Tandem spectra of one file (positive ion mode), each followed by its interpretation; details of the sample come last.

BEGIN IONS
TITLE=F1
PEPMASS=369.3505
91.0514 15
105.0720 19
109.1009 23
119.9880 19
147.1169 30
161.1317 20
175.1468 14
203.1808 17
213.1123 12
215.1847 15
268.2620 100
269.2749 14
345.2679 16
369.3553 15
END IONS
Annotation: Best ion formula, uncertain: C27H45+. This spectrum alone may not be enough to confirm it. Much of the strong signal is not assigned to this ion. tR 17.4 min. Collision energy 15.

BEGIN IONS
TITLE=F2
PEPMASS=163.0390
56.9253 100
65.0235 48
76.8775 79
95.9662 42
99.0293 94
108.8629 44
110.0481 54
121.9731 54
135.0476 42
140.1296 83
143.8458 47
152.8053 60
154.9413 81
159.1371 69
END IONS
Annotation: Best ion formula, uncertain: C9H7O3+. A better scan would help confirm this. Much of the strong signal is not assigned to this ion. tR 17.5 min. Collision energy 15.

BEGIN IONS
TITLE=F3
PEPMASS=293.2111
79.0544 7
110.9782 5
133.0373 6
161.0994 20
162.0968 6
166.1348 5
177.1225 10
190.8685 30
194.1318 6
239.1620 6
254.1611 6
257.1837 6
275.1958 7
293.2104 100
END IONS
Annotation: Best ion formula, uncertain: C18H29O3+. This spectrum alone may not be enough to confirm it. tR 17.4 min. Collision energy 15.

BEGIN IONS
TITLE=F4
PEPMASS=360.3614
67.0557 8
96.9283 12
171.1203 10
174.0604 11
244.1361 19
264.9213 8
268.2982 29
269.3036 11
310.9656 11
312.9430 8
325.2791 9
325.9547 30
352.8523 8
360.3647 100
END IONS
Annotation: Best ion formula, uncertain: C25H46N+. tR 17.4 min. Collision energy 15.

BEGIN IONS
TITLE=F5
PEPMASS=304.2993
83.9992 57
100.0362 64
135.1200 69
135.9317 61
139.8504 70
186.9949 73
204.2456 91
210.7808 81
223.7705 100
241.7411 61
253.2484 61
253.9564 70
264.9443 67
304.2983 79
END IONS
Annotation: Best ion formula, uncertain: C21H38N+. A better scan would help confirm this. Much of the strong signal is not assigned to this ion. tR 17.4 min. Collision energy 15.

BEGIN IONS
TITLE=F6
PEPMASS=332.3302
56.0642 5
91.0552 29 C7H7+
111.0431 5
146.9263 5
228.8630 6
240.2685 100 C16H34N+ (loss of C7H8)
241.2582 5
241.2676 6
241.2761 14
264.1034 5
267.7297 5
305.9728 5
316.2326 5
332.3297 93 precursor
END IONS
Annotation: Tentatively Benzyl-dimethyl-tetradecylammonium, CCCCCCCCCCCCCC[N+](C)(C)Cc1ccccc1 or a related isomer (C23H42N, [M]+). tR 17.3 min. Collision energy 15.
Structure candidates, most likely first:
Benzyl-dimethyl-tetradecylammonium, CCCCCCCCCCCCCC[N+](C)(C)Cc1ccccc1 as [M]+ (0.62)
Piptamine(antibiotic), CCCCCCCCCCCCCCCN(C)Cc1ccccc1 as [M+H]+ (0.06)
N-benzylhexadecan-1-amine, CCCCCCCCCCCCCCCCNCc1ccccc1 as [M+H]+ (0.05)
benzyl-dimethyl-tetradecan-3-ylazanium, CCCCCCCCCCCC(CC)[N+](C)(C)Cc1ccccc1 as [M]+ (0.03)
not listed (0.24)

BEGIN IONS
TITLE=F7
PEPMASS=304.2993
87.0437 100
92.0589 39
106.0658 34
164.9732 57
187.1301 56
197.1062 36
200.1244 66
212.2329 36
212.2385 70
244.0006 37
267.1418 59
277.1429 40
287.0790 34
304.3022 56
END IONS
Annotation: Best ion formula, uncertain: C21H38N+. A better scan would help confirm this. Much of the strong signal is not assigned to this ion. tR 17.4 min. Collision energy 15.

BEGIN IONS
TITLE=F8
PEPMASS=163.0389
77.0366 47 C6H5+ (loss of C3H2O3)
77.1012 24
95.0505 28
135.0459 46
163.0379 100 precursor
END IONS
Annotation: Ion C9H7O3+, likely [M+H]+ of C9H6O3; structure open. tR 17.3 min. Collision energy 15.
Structure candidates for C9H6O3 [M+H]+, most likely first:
1a,7b-dihydrooxireno[2,3-c]isochromen-3-one, O=C1OC2OC2c2ccccc21 (0.09)
3-hydroxycumarine, O=c1oc2ccccc2cc1O (0.06)
Cc1coc2oc3occc3c12 (0.05)
4-Methylphthalic anhydride, Cc1ccc2c(c1)C(=O)OC2=O (0.04)
Benzene-1,3,5-tricarbaldehyde, O=Cc1cc(C=O)cc(C=O)c1 (0.03)
not listed (0.73)

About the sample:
Acquired on: Waters SYNAPT G2-S
